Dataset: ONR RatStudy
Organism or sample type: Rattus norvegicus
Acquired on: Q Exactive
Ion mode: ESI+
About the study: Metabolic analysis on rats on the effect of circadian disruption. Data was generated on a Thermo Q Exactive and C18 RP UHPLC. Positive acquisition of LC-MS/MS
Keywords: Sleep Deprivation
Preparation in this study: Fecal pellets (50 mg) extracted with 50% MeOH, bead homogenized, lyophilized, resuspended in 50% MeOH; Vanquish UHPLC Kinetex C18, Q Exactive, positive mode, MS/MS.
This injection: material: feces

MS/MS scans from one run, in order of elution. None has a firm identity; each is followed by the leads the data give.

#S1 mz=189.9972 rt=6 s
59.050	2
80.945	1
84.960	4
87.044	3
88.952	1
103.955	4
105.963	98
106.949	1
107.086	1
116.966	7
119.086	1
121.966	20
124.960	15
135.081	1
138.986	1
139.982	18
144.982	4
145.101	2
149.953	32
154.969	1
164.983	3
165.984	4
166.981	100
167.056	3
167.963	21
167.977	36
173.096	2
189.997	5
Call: Reads as inorganic or metal-containing ion. Confidence 0.80.

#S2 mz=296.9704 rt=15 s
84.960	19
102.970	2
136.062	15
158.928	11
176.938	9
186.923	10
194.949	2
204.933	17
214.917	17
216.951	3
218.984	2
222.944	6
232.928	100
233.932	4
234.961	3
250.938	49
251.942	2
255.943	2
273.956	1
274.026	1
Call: Reads as inorganic or metal-containing ion. Confidence 0.80.

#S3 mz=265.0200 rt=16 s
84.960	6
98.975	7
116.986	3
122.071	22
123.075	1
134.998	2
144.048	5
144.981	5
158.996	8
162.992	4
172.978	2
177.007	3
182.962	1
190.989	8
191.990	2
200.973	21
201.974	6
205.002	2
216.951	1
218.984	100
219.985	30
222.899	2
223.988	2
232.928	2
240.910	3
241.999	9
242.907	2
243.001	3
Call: Reads as inorganic or metal-containing ion. A better scan would help confirm this. Confidence 0.76.

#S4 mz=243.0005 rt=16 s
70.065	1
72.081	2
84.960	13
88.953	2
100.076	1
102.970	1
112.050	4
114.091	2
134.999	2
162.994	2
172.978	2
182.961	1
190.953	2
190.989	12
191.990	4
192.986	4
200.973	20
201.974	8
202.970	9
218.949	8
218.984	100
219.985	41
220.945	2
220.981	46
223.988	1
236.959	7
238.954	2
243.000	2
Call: Reads as inorganic or metal-containing ion. Confidence 0.80.

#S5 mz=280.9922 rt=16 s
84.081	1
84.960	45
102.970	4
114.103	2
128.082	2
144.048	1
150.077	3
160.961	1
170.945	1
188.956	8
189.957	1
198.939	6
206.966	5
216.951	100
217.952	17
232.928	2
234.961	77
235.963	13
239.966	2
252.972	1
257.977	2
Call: Reads as inorganic or metal-containing ion. Confidence 0.80.

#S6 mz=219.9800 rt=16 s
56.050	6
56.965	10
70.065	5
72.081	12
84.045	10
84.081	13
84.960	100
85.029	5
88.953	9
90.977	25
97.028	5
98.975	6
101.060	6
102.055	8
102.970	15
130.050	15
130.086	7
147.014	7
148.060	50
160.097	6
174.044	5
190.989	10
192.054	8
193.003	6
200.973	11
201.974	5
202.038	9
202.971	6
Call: Unknown.

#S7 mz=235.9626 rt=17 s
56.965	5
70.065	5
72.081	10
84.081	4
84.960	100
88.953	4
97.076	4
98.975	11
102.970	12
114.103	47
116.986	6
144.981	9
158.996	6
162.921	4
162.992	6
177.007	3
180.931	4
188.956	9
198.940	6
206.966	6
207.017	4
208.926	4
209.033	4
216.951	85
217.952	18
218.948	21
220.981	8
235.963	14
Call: Reads as inorganic or metal-containing ion. Confidence 0.80.

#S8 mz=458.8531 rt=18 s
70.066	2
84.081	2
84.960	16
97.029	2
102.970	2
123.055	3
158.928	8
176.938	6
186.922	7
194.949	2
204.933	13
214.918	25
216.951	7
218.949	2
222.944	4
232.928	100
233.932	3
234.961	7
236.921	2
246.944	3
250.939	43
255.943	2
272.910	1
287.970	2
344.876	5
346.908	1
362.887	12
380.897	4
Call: Reads as inorganic or metal-containing ion. Confidence 0.80.

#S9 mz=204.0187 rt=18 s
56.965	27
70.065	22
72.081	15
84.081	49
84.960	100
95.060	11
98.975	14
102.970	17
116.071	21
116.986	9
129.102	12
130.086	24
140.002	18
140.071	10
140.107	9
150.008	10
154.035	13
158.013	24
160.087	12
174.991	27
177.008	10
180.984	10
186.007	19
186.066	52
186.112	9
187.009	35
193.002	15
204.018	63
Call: Probably not a sample metabolite as such: calcium adduct ion, CaC5H10NO5+. Confidence 0.56.

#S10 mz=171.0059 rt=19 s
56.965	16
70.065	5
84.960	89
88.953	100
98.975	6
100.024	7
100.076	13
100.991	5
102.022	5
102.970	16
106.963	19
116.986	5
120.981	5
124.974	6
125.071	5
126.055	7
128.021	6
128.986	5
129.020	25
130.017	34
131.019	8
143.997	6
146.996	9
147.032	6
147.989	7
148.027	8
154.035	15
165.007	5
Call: Reads as inorganic or metal-containing ion. Confidence 0.80.

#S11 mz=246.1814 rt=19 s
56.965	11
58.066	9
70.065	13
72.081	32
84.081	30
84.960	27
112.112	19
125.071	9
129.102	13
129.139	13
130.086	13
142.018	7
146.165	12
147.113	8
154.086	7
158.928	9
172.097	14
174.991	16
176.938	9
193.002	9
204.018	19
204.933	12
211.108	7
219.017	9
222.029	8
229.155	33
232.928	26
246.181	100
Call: Likely formula C11H23N3O3 ([M+H]+, ion C11H24N3O3+). Confidence 0.72.
Assigned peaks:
- 58.066 C3H8N+ (loss of C8H16N2O3)
- 70.065 C4H8N+ (loss of C7H16N2O3)
- 72.081 C4H10N+ (loss of C7H14N2O3)
- 84.081 C5H10N+ (loss of C6H14N2O3)
- 112.112 C7H14N+ (loss of C4H10N2O3)
- 125.071 C6H9N2O+ (loss of C5H15NO2)
- 129.102 C6H13N2O+ (loss of C5H11NO2)
- 129.139 C7H17N2+ (loss of C4H7NO3)
- 130.086 C6H12NO2+ (loss of C5H12N2O)
- 146.165 C7H20N3+ (loss of C4H4O3)
- 147.113 C6H15N2O2+ (loss of C5H9NO)
- 154.086 C8H12NO2+ (loss of C3H12N2O)
- 172.097 C8H14NO3+ (loss of C3H10N2)
- 229.155 C11H21N2O3+ (loss of NH3)
- 246.181 C11H24N3O3+ precursor
Candidates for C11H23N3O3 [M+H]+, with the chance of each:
- Valyllysine, CC(C)C(N)C(=O)NC(CCCCN)C(=O)O (7%)
- N8-succinylspermidine, NCCCNCCCCNC(=O)CCC(=O)O (3%)
- none of these (90%)

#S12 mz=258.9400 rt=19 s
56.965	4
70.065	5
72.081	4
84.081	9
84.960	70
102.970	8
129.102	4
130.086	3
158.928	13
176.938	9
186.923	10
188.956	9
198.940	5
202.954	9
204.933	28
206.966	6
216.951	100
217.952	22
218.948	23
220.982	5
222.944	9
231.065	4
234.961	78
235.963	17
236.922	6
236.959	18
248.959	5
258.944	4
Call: Reads as inorganic or metal-containing ion. Confidence 0.80.

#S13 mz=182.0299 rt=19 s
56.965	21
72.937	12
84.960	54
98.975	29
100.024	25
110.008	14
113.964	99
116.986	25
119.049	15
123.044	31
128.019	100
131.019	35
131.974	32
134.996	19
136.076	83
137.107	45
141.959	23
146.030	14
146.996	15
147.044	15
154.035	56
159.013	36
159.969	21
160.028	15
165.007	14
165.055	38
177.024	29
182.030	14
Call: Mass differences fit CO to 154.035.

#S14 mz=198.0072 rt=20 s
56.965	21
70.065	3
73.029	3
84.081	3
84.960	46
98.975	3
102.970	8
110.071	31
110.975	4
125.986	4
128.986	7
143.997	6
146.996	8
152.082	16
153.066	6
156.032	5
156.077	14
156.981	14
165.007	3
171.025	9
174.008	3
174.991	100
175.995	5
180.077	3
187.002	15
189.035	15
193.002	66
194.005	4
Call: Reads as metal adduct ion. Confidence 0.59.

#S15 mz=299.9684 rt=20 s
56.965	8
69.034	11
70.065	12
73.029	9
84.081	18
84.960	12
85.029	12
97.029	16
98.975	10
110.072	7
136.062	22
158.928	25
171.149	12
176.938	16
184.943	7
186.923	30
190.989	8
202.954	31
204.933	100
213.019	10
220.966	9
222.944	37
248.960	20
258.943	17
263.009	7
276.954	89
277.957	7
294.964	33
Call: Reads as inorganic or metal-containing ion. Confidence 0.80.
